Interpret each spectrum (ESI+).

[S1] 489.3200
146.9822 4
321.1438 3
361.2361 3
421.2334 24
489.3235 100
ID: Best ion formula, uncertain: C29H45O6+. This scan alone may not settle the call. Observed at 10.4 min.

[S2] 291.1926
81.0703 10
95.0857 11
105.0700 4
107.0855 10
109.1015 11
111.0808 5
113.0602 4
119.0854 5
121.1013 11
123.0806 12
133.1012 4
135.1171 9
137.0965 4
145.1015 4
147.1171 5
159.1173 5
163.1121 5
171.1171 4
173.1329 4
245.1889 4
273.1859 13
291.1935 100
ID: Low-mass fragments fit 137.0965 C9H13O+, 135.1171 C10H15+, 123.0806 C8H11O+, 121.1013 C9H13+, 113.0602 C6H9O2+, 111.0808 C7H11O+, 109.1015 C8H13+, 107.0855 C8H11+, 95.0857 C7H11+, 81.0703 C6H9+. Observed at 10.1 min.

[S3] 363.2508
275.1980 25 C16H28NaO2+
299.1024 1
301.2131 8 C18H30NaO2+
317.2077 4 C18H30NaO3+
345.2041 15
345.2391 1 C20H34NaO3+
363.2515 100 C20H36NaO4+ (precursor)
ID: Likely formula C20H36O4 ([M+Na]+, ion C20H36NaO4+). Confidence 0.80. Observed at 9.3 min.

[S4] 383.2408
75.0698 8
95.0858 12 C7H11+
97.0652 9 C6H9O+
105.0700 8 C8H9+
107.0859 13 C8H11+
109.1015 24 C8H13+
121.1017 10 C9H13+
123.0806 22 C8H11O+
123.1169 10 C9H15+
133.1013 7 C10H13+
135.1166 7 C10H15+
147.0394 9 C4H7N2O4+
147.1169 6 C11H15+
149.0964 7 C10H13O+
151.0734 28
167.1047 25 C6H11N6+
197.1333 7
215.0718 100
315.1939 7 C16H23N6O+
345.2402 32
347.2574 9
365.3166 9
ID: Best ion formula, uncertain: C17H31N6O4+. The call may need more than this one scan. Confidence 0.56. Observed at 10.6 min.

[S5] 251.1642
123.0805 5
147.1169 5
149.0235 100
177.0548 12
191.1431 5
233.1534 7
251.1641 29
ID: Likely formula C15H22O3 ([M+H]+, ion C15H23O3+). Much of the strong signal is not assigned to this ion. Observed at 10.1 min.

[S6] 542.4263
89.0598 100 C4H9O2+
101.0598 53 C5H9O2+
133.0859 74 C6H13O3+
177.1122 23 C8H17O4+
327.2013 65 C14H31O8+
ID: Likely formula C27H56O9 ([M+NH4]+, ion C27H60NO9+). Confidence 0.81. Observed at 9.5 min.
Chance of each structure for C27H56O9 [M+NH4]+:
  CCCCCCCCCCCOCCOCCOCCOCCOCCOCCOCCOCCO, p=0.13
  other, p=0.87

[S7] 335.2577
95.0856 5 C7H11+
107.0856 11 C8H11+
109.1013 18 C8H13+
119.0855 5 C9H11+
121.1014 16 C9H13+
123.0807 15 C8H11O+
133.1010 5 C10H13+
135.1171 16 C10H15+
147.1177 4 C11H15+
149.0962 5 C10H13O+
163.1112 7 C11H15O+
275.2371 40 C19H31O+
303.2320 100 C20H31O2+
335.2585 6 C21H35O3+ (precursor)
ID: Likely formula C21H34O3 ([M+H]+, ion C21H35O3+). Confidence 0.87. Observed at 11.0 min.

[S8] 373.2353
81.0701 2 C6H9+
90.9769 1
93.0700 1 C7H9+
95.0490 1 C6H7O+
95.0856 1 C7H11+
105.0336 3 C7H5O+
105.0699 1 C8H9+
121.1012 2 C9H13+
123.0802 1 C8H11O+
123.1170 1 C9H15+
126.0987 1
133.1012 11 C10H13+
135.1169 1 C10H15+
145.1015 1 C11H13+
173.1323 1 C13H17+
183.1170 1 C14H15+
205.1203 7 C11H18NaO2+
225.1282 1
253.2397 2
257.1531 8
355.1696 5
373.2357 100 C21H34NaO4+ (precursor)
ID: Best ion formula, uncertain: C21H34NaO4+. Confidence 0.75. Observed at 10.2 min.
Chance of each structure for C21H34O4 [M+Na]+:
  COC(=O)CC1(C)CCC2(O1)C(C)=C(O)CC1C(C)(C)CCCC12C, p=0.05
  COC(=O)CC1(C)CCC2(O1)C(C)=CCC1C(C)(CO)CCCC12C, p=0.04
  COC(=O)CC1(C)CCC2(O1)C(CO)=CCC1C(C)(C)CCCC12C, p=0.04
  other, p=0.87

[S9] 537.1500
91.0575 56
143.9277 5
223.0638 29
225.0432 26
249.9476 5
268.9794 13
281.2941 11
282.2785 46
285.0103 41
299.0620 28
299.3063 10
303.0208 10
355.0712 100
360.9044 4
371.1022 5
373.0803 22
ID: Likely siloxane background ion. Confidence 0.95. Observed at 11.2 min.

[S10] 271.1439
83.0857 7 C6H11+
95.0856 4 C7H11+
107.0858 3 C8H11+
109.1013 6 C8H13+
123.1169 4 C9H15+
125.1327 3
133.1015 3 C10H13+
137.0959 3 C9H13O+
145.0762 12 C9H9N2+
155.1065 4 C9H15O2+
161.1331 3 C12H17+
173.0712 38 C10H9N2O+
174.0558 3 C10H8NO2+
217.1958 3
229.9999 21
235.2056 3
243.1494 66 C15H19N2O+
271.1444 100 C16H19N2O2+ (precursor)
ID: Best ion formula, uncertain: C16H19N2O2+. Confidence 0.58. Observed at 9.6 min.

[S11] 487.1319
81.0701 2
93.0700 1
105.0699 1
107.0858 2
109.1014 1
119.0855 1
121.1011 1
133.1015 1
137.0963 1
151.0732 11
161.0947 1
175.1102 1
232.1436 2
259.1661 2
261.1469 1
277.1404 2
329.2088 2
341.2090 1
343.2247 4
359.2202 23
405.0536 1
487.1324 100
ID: Low-mass fragments fit 137.0963 C9H13O+, 133.1015 C10H13+, 121.1011 C9H13+, 119.0855 C9H11+, 109.1014 C8H13+, 107.0858 C8H11+, 93.0700 C7H9+, 81.0701 C6H9+. Observed at 10.3 min.

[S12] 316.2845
88.0758 45 C4H10NO+
106.0863 100 C4H12NO2+
255.2313 21 C16H31O2+
316.2857 16 C18H38NO3+ (precursor)
ID: Tentatively N,N-bis(2-hydroxyethyl)tetradecanamide, CCCCCCCCCCCCCC(=O)N(CCO)CCO or a related isomer (C18H37NO3, [M+H]+). Confidence 0.64. Observed at 10.4 min.
Chance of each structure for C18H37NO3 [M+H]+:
  N,N-bis(2-hydroxyethyl)tetradecanamide, CCCCCCCCCCCCCC(=O)N(CCO)CCO, p=0.64
  other, p=0.36

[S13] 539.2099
89.0598 34 C4H9O2+
101.0598 4 C5H9O2+
103.0754 6 C5H11O2+
115.0756 5 C6H11O2+
117.0908 5 C6H13O2+
121.1012 3 C9H13+
123.0805 5 C8H11O+
133.0859 23 C6H13O3+
151.1121 3 C10H15O+
177.1122 3 C8H17O4+
195.0632 23 C8H12NaO4+
215.1277 3 C11H19O4+
281.0992 41 C12H18NaO6+
327.2020 3 C14H31O8+
367.1354 21 C16H24NaO8+
453.1735 6 C20H30NaO10+
535.6279 3
539.2095 100 C24H36NaO12+ (precursor)
ID: Best ion formula, uncertain: C24H36NaO12+. This ion alone may not settle the call. Confidence 0.85. Observed at 9.8 min.

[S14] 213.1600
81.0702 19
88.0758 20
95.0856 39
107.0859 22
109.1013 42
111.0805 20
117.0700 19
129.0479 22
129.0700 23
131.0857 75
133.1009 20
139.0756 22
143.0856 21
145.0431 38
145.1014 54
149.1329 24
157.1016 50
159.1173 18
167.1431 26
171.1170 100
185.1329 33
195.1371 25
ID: Low-mass fragments fit 149.1329 C11H17+, 133.1009 C10H13+, 109.1013 C8H13+, 107.0859 C8H11+, 95.0856 C7H11+, 88.0758 C4H10NO+, 81.0702 C6H9+. Observed at 9.3 min.

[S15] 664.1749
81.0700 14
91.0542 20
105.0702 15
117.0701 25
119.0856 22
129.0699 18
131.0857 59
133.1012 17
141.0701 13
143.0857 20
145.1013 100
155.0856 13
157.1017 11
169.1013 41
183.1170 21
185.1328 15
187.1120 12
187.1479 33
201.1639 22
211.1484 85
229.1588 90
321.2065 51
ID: Tentative formulas, best first: C26H34NO19+ 0.49; C19H38NO24+ 0.39; C23H38NO19S+ 0.09. Low-mass fragments fit 169.1013 C13H13+, 157.1017 C12H13+, 155.0856 C12H11+, 145.1013 C11H13+, 143.0857 C11H11+, 141.0701 C11H9+, 133.1012 C10H13+, 131.0857 C10H11+, 129.0699 C10H9+, 119.0856 C9H11+, 117.0701 C9H9+, 105.0702 C8H9+, 91.0542 C7H7+, 81.0700 C6H9+. Observed at 9.7 min.

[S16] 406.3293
283.2632 100 C18H35O2+
336.1612 5
360.3243 79 C22H43NNaO+
406.3305 96 C23H45NNaO3+ (precursor)
ID: Best ion formula, uncertain: C23H45NNaO3+. Confidence 0.71. Observed at 11.5 min.
Chance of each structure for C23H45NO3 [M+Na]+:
  11-(dodecanoylamino)undecanoic acid, CCCCCCCCCCCC(=O)NCCCCCCCCCCC(=O)O, p=0.10
  Serinolamide A, CCCCCCCCCCCCCC=CCCC(=O)N(C)C(CO)COC, p=0.04
  other, p=0.86

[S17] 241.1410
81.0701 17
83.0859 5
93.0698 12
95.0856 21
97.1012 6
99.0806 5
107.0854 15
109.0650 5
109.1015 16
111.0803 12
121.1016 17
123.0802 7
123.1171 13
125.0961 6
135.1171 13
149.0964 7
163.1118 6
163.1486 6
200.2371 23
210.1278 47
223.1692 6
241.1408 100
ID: Low-mass fragments fit 99.0806 C6H11O+, 97.1012 C7H13+, 83.0859 C6H11+. Observed at 9.5 min.

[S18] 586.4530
87.0443 5 C4H7O2+
89.0598 100 C4H9O2+
133.0861 82 C6H13O3+
177.1123 28 C8H17O4+
221.1389 5 C10H21O5+
283.1744 5 C12H27O7+
327.2010 5 C14H31O8+
371.2281 45 C16H35O9+
ID: Likely formula C29H60O10 ([M+NH4]+, ion C29H64NO10+). Confidence 0.83. Observed at 9.6 min.

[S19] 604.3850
87.0443 38 C4H7O2+
117.0549 6 C5H9O3+
121.0650 15 C8H9O+
163.0758 13 C10H11O2+
177.1277 100 C12H17O+ from *Cc1cc(C)c(O)c(C(C)(C)C)c1
207.1020 65 C12H15O3+
219.1389 7 C14H19O2+ from *C(=O)CCc1cc(C)c(O)c(C(C)(C)C)c1
263.1646 67 C16H23O3+ from *CCOC(=O)CCc1cc(C)c(O)c(C(C)(C)C)c1
277.2167 5 C18H29O2+
ID: [M+NH4]+ of C34H50O8, probably Cc1cc(CCC(=O)OCCOCCOCCOC(=O)CCc2cc(C)c(O)c(C(C)(C)C)c2)cc(C(C)(C)C)c1O. Class: Benzene and substituted derivatives. Confidence 0.84. Observed at 10.7 min.
Chance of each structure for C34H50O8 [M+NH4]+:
  Cc1cc(CCC(=O)OCCOCCOCCOC(=O)CCc2cc(C)c(O)c(C(C)(C)C)c2)cc(C(C)(C)C)c1O, p=0.84
  other, p=0.16

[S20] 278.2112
151.0630 22 C8H9NO2+•
166.0864 61 C9H12NO2+
278.2113 100 C17H28NO2+ (precursor)
ID: [M+H]+ of C17H27NO2; best candidate, uncertain: 2-Ethylhexyl 4-(dimethylamino)benzoate, CCCCC(CC)COC(=O)c1ccc(N(C)C)cc1. Confidence 0.65. Observed at 11.1 min.
Chance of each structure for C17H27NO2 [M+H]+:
  2-Ethylhexyl 4-(dimethylamino)benzoate, CCCCC(CC)COC(=O)c1ccc(N(C)C)cc1, p=0.65
  Terbucarb, CNC(=O)Oc1c(C(C)(C)C)cc(C)cc1C(C)(C)C, p=0.19
  octyl 4-(dimethylamino)benzoate, CCCCCCCCOC(=O)c1ccc(N(C)C)cc1, p=0.04
  other, p=0.12

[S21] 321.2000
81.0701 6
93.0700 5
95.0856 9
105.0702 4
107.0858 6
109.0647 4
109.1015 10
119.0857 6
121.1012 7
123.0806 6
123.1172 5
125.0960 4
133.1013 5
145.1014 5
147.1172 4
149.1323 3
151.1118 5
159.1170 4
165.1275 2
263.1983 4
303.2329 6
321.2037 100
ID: Tentative formulas, best first: C18H29N2OS+ 0.31. Low-mass fragments fit 159.1170 C12H15+, 149.1323 C11H17+, 147.1172 C11H15+, 145.1014 C11H13+, 133.1013 C10H13+, 123.1172 C9H15+, 123.0806 C8H11O+, 121.1012 C9H13+, 119.0857 C9H11+, 109.1015 C8H13+, 107.0858 C8H11+, 105.0702 C8H9+, 95.0856 C7H11+, 93.0700 C7H9+, 81.0701 C6H9+. Observed at 10.2 min.

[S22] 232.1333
188.0707 10 C11H10NO2+
203.0942 45 C12H13NO2+•
204.1021 26 C12H14NO2+
232.1334 100 C14H18NO2+ (precursor)
ID: [M+H]+ of C14H17NO2, probably 7-Diethylamino-4-methylcoumarin, CCN(CC)c1ccc2c(C)cc(=O)oc2c1. Confidence 0.86. Observed at 9.5 min.
Chance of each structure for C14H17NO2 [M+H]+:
  7-Diethylamino-4-methylcoumarin, CCN(CC)c1ccc2c(C)cc(=O)oc2c1, p=0.86
  other, p=0.14

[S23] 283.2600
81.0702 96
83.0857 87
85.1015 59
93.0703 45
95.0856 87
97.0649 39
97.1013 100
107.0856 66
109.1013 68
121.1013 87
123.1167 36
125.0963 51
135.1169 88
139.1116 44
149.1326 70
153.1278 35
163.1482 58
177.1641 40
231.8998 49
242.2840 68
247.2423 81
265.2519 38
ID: Low-mass fragments fit 83.0857 C6H11+, 81.0702 C6H9+. Observed at 10.7 min.

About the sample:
Sample origin: Pseudo-nitzschia galaxiae
MS platform: Q-Exactive
Preparation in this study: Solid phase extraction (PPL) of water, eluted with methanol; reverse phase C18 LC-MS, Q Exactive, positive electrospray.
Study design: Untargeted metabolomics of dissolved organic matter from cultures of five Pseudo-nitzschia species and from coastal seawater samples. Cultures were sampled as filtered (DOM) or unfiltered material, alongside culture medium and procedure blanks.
Extract: filtered (DOM)
Material: culture dissolved organic matter
Project: Pseudonitzschia Metabolomes
Keywords: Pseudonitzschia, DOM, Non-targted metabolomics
